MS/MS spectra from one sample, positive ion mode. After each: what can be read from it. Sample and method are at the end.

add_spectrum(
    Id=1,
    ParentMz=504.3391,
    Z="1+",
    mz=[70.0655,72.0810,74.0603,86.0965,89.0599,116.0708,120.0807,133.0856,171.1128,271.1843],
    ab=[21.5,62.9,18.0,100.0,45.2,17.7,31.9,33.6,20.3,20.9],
    ann=["","","","","C4H9O2+","","","C6H13O3+","",""]
)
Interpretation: Ion formula C22H50NO11+; adduct and structure open. Class: Organooxygen compounds. This scan alone may not settle the call. Confidence 0.93. RT 135 s.

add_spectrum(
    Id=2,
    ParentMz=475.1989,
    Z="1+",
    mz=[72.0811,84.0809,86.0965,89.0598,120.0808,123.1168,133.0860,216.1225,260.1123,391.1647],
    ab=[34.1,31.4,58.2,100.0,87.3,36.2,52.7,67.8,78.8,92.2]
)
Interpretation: Fragments with one fitting formula: 123.1168 C9H15+, 120.0808 C8H10N+, 89.0598 C4H9O2+, 86.0965 C5H12N+, 84.0809 C5H10N+, 72.0811 C4H10N+. Commonly read as 120.0808 (phenylalanine immonium), 89.0598 (polyethylene glycol unit), 86.0965 (leucine or isoleucine immonium), though other structures fit. RT 137 s.

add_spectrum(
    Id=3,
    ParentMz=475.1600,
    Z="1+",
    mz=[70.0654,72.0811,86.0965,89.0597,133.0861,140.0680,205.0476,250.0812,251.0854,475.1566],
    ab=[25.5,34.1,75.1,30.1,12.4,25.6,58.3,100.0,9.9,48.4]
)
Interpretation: Fragments with one fitting formula: 89.0597 C4H9O2+, 86.0965 C5H12N+, 72.0811 C4H10N+, 70.0654 C4H8N+. Commonly read as 89.0597 (polyethylene glycol unit), 86.0965 (leucine or isoleucine immonium), 70.0654 (proline immonium), though other structures fit. RT 143 s.

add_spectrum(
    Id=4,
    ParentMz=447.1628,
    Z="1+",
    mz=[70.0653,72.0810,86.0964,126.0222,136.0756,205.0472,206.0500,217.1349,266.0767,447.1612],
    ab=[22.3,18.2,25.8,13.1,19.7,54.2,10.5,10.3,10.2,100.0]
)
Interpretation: Fragments with one fitting formula: 86.0964 C5H12N+, 72.0810 C4H10N+, 70.0653 C4H8N+. Commonly read as 86.0964 (leucine or isoleucine immonium), 70.0653 (proline immonium), though other structures fit. RT 143 s.

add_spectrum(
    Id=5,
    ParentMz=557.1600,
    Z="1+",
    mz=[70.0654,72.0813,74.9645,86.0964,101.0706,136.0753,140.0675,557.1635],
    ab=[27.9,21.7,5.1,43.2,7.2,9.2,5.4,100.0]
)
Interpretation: Fragments with one fitting formula: 101.0706 C4H9N2O+, 86.0964 C5H12N+, 72.0813 C4H10N+, 70.0654 C4H8N+. Commonly read as 86.0964 (leucine or isoleucine immonium), 70.0654 (proline immonium), though other structures fit. RT 148 s.

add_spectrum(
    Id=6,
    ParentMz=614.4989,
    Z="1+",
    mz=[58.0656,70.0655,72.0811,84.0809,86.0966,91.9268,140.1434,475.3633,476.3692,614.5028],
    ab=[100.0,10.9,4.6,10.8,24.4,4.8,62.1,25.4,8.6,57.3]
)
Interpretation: Tentative formulas, best first: C35H68NO7+, score 0.48. Fragments with one fitting formula: 140.1434 C9H18N+, 86.0966 C5H12N+, 84.0809 C5H10N+, 70.0655 C4H8N+, 58.0656 C3H8N+. Commonly read as 86.0966 (leucine or isoleucine immonium), though other structures fit. RT 150 s.

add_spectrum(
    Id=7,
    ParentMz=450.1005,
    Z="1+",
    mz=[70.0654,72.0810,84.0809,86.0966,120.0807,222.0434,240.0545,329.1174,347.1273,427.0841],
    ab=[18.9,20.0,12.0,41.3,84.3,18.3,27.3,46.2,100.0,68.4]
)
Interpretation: Fragments with one fitting formula: 120.0807 C8H10N+, 86.0966 C5H12N+, 84.0809 C5H10N+, 72.0810 C4H10N+, 70.0654 C4H8N+. Commonly read as 120.0807 (phenylalanine immonium), 86.0966 (leucine or isoleucine immonium), 70.0654 (proline immonium), though other structures fit. RT 155 s.

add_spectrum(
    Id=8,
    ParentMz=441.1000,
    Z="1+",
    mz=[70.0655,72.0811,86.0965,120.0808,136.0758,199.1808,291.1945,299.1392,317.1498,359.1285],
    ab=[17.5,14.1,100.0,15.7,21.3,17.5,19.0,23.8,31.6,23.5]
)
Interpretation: Fragments with one fitting formula: 120.0808 C8H10N+, 86.0965 C5H12N+, 72.0811 C4H10N+, 70.0655 C4H8N+. Commonly read as 120.0808 (phenylalanine immonium), 86.0965 (leucine or isoleucine immonium), 70.0655 (proline immonium), though other structures fit. RT 160 s.

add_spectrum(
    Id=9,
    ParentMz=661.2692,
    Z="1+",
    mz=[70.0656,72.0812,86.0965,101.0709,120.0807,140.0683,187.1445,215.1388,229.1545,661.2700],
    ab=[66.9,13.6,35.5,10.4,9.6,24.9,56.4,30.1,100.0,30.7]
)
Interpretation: Fragments with one fitting formula: 120.0807 C8H10N+, 101.0709 C4H9N2O+, 86.0965 C5H12N+, 72.0812 C4H10N+, 70.0656 C4H8N+. Commonly read as 86.0965 (leucine or isoleucine immonium), 70.0656 (proline immonium), though other structures fit. RT 161 s.

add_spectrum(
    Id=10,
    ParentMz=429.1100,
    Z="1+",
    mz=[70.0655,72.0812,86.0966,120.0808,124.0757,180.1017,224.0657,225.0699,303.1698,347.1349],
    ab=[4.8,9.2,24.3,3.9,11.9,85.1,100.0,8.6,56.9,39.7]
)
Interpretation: Fragments with one fitting formula: 86.0966 C5H12N+, 72.0812 C4H10N+. Commonly read as 86.0966 (leucine or isoleucine immonium), though other structures fit. RT 162 s.

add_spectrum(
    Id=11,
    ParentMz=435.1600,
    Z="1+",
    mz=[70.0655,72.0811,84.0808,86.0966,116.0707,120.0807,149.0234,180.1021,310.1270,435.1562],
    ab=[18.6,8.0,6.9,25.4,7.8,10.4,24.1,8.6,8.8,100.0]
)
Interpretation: Tentative formulas, best first: C17H27N2O11+, score 0.56. If right, neutral C17H26N2O11, [M+H]+. If C17H27N2O11+: main product ions: 310.1270 C15H20NO6+, 180.1021 C10H14NO2+, 149.0234 C8H5O3+, 120.0807 C8H10N+, 116.0707 C5H10NO2+, 86.0966 C5H12N+, 84.0808 C5H10N+, 72.0811 C4H10N+, 70.0655 C4H8N+. RT 162 s.

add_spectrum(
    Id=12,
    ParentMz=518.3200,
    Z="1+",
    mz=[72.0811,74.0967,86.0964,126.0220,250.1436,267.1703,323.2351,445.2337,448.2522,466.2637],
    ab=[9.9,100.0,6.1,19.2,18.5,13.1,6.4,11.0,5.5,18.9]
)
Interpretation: Fragments with one fitting formula: 86.0964 C5H12N+, 74.0967 C4H12N+, 72.0811 C4H10N+. RT 168 s.

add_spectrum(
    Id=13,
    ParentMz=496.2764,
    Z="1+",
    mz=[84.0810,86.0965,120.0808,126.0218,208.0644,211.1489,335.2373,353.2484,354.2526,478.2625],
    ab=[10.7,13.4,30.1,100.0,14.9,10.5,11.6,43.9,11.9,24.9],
    ann=["C5H10N+","C5H12N+","C8H10N+","C2H8NO3S+","C7H14NO4S+","C16H19+","C24H31O+","","","C26H40NO5S+"]
)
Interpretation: Ion formula probably C26H42NO6S+. This scan alone may not settle the call. Confidence 0.83. RT 173 s.
Candidates for C26H41NO6S [M+H]+, with the chance of each: CC(CCC(=O)NCCS(=O)(=O)O)C1CCC2C3CCC4CC(=O)CCC4(C)C3=CC(O)C12C (in silico) (0.08); CC(CCC(=O)NCCS(=O)(=O)O)C1CCC2C3CC(O)C4=CC(=O)CCC4(C)C3CCC12C (in silico) (0.03); other (0.89)

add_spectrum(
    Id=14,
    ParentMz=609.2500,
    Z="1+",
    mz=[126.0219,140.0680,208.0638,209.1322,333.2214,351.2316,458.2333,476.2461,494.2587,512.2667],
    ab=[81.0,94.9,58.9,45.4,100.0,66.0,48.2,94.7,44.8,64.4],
    ann=["C2H8NO3S+","","C7H14NO4S+","","","","","C22H38NO10+","C23H44NO6S2+","C26H42NO7S+"]
)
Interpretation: C26H45N2O10S2+; most likely C26H41NO10S2 as [M+NH4]+. No structure assigned. This scan alone may not settle the call. Confidence 0.83. RT 175 s.

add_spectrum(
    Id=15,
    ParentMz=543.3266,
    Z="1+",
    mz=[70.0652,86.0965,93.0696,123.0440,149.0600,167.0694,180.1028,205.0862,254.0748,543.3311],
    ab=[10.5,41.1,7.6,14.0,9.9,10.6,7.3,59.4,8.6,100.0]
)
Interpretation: Tentative formulas, best first: C27H47N2O9+, score 0.18. Fragments with one fitting formula: 93.0696 C7H9+, 86.0965 C5H12N+, 70.0652 C4H8N+. Commonly read as 86.0965 (leucine or isoleucine immonium), 70.0652 (proline immonium), though other structures fit. RT 176 s.

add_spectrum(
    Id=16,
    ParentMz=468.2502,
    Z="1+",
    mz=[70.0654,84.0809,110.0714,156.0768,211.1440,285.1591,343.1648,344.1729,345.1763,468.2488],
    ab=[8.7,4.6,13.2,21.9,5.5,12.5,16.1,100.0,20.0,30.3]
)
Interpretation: Tentative formulas, best first: C26H34N3O5+, score 0.10. Fragments with one fitting formula: 70.0654 C4H8N+. RT 177 s.

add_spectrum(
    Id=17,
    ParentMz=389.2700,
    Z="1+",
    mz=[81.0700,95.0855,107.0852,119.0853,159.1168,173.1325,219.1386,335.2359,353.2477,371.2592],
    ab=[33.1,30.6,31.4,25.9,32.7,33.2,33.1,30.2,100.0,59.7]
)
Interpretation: Mass differences fit H2O to 371.2592, 2 H2O to 353.2477. Fragments with one fitting formula: 173.1325 C13H17+, 159.1168 C12H15+, 119.0853 C9H11+, 107.0852 C8H11+, 95.0855 C7H11+, 81.0700 C6H9+. RT 180 s.

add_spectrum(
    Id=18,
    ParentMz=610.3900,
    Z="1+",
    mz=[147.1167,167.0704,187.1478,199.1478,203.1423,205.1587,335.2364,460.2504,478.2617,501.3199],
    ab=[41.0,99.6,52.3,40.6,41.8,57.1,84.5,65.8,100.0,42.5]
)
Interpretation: Tentative formulas, best first: C33H57NO7P+, score 0.09. Fragments with one fitting formula: 147.1167 C11H15+. RT 190 s.

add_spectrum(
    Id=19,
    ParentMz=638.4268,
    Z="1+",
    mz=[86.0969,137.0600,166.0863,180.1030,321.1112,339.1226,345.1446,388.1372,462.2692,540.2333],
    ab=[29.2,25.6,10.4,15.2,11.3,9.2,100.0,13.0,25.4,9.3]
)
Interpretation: Fragments with one fitting formula: 86.0969 C5H12N+. Commonly read as 86.0969 (leucine or isoleucine immonium), though other structures fit. RT 191 s.

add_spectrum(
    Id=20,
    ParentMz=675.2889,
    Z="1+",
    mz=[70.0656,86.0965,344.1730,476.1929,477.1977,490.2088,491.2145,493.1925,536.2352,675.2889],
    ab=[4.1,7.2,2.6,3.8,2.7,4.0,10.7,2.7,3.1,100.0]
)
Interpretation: Fragments with one fitting formula: 86.0965 C5H12N+, 70.0656 C4H8N+. Commonly read as 86.0965 (leucine or isoleucine immonium), 70.0656 (proline immonium), though other structures fit. RT 192 s.

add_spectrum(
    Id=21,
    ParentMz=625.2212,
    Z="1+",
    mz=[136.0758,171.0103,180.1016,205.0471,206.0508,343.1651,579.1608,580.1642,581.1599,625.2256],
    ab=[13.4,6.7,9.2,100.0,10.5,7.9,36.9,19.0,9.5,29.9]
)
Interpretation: Mass differences fit C2H7N to 580.1642. RT 193 s.

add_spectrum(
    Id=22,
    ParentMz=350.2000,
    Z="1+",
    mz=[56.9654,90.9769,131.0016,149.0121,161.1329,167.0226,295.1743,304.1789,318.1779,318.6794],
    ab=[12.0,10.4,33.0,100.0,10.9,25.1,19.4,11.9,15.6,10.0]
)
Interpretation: Ion formula probably C16H32NO5S+. This ion alone may not settle the call. RT 196 s.

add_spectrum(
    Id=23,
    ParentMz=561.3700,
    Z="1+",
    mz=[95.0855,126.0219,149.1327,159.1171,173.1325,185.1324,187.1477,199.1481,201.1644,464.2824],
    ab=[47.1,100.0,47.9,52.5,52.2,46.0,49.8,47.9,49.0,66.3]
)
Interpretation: Fragments with one fitting formula: 173.1325 C13H17+, 159.1171 C12H15+, 149.1327 C11H17+, 95.0855 C7H11+. RT 196 s.

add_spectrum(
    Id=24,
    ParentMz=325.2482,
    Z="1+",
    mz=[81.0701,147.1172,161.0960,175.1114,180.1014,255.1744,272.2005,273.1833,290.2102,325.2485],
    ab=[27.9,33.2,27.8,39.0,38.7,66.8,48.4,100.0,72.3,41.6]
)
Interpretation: Tentative formulas, best first: C18H33N2O3+, score 0.42. Mass differences fit H2O + NH3 to 290.2102. Fragments with one fitting formula: 147.1172 C11H15+, 81.0701 C6H9+. RT 210 s.

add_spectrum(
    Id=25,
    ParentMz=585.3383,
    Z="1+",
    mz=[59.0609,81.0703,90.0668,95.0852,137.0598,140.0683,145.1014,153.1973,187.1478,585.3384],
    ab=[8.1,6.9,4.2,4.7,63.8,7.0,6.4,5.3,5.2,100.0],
    ann=["","C6H9+","","C7H11+","C8H9O2+","","C11H13+","","C14H19+","C32H50NaO8+ precursor"]
)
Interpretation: Ion formula probably C32H50NaO8+. This ion alone may not settle the call. Confidence 0.77. RT 211 s.

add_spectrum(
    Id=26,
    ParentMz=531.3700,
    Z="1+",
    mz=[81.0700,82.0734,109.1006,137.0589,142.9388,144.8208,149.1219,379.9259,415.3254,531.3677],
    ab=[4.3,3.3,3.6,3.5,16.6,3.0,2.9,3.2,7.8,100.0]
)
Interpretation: Fragments with one fitting formula: 81.0700 C6H9+. RT 225 s.

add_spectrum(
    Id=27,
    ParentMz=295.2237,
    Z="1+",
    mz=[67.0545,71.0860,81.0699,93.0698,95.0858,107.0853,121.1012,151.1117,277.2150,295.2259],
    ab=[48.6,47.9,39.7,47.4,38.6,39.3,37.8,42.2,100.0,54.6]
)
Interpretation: Tentative formulas, best first: C16H32NaO3+, score 0.20. Mass differences fit H2O to 277.2150. Fragments with one fitting formula: 95.0858 C7H11+, 93.0698 C7H9+, 81.0699 C6H9+, 71.0860 C5H11+, 67.0545 C5H7+. RT 227 s.

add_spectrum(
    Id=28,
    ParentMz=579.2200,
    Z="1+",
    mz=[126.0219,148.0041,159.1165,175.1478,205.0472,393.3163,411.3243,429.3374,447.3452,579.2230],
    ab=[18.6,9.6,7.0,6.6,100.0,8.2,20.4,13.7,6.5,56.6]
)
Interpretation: Fragments with one fitting formula: 159.1165 C12H15+. RT 232 s.

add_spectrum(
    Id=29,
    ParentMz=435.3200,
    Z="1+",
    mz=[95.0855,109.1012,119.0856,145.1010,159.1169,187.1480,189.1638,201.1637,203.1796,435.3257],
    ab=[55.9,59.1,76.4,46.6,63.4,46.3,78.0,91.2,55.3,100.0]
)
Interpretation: Tentative formulas, best first: C25H43N2O4+, score 0.50. Fragments with one fitting formula: 159.1169 C12H15+, 145.1010 C11H13+, 119.0856 C9H11+, 109.1012 C8H13+, 95.0855 C7H11+. RT 235 s.

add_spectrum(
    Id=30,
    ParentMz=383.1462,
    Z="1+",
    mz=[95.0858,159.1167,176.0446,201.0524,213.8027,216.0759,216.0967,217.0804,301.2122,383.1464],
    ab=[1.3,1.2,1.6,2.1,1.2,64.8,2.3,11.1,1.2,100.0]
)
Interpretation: Unassigned. RT 238 s.

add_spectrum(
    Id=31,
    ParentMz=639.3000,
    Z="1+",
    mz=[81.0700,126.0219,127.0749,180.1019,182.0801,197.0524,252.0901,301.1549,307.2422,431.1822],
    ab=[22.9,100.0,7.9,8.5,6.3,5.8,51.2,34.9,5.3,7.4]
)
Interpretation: Fragments with one fitting formula: 81.0700 C6H9+. RT 240 s.

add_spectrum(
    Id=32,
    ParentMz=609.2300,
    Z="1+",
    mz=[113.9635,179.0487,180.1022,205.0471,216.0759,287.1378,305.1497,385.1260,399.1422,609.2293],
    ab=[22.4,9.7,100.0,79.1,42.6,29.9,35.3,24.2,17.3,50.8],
    ann=["","C13H7O+","","C9H10NaO4+","C11H13NaO3+•","","C19H22NaO2+","","","C31H38NaO11+ precursor"]
)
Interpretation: Ion formula probably C31H38NaO11+. This scan alone may not settle the call. Confidence 0.71. RT 240 s.

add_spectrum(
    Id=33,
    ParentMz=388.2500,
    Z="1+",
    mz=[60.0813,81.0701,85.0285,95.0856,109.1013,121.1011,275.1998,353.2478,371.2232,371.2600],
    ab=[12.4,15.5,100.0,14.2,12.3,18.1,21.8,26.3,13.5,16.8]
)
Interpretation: Tentative formulas, best first: C23H34NO4+, score 0.48; C20H38NO4S+, score 0.42. Mass differences fit NH3 to 371.2232. Fragments with one fitting formula: 121.1011 C9H13+, 109.1013 C8H13+, 95.0856 C7H11+, 85.0285 C4H5O2+, 81.0701 C6H9+, 60.0813 C3H10N+. Commonly read as 85.0285 (the acylcarnitine marker), though other structures fit. RT 247 s.

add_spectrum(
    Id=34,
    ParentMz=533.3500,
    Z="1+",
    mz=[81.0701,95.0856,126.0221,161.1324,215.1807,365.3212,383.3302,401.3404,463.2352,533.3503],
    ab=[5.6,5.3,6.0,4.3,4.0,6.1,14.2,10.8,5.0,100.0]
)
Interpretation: Fragments with one fitting formula: 161.1324 C12H17+, 95.0856 C7H11+, 81.0701 C6H9+. RT 258 s.

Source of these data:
Sample origin: Mus musculus
Instrument: Q Exactive
Preparation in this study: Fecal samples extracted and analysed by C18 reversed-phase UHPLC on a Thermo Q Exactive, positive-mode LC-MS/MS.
Material: feces
Latitude and longitude as deposited: 42.06 N, 87.67 W
Treatment: sleep disruption
Medium: high-fat diet
Method: C18 RP UHPLC, Q Exactive, positive mode
Time: before sleep disruption
Strain: C57BL/6N
Study: ONR MouseStudy
Tags: Sleep Disruption
